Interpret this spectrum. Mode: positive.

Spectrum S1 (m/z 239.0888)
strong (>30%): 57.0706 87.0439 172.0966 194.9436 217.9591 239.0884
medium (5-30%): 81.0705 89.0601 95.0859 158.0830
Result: Best ion formula, uncertain: C10H16NaO5+. Another ion of the same compound would help confirm this. Some main peaks are unassigned, so the spectrum may be mixed. Elutes at 2.0 min.

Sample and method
Organism or sample type: Homo sapiens
Instrument: Q Exactive
Preparation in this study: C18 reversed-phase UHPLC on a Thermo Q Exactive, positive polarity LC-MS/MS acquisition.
Material: blood plasma
Method: C18 RP-UHPLC, positive mode, Q Exactive
Study: ONR HumanStudy
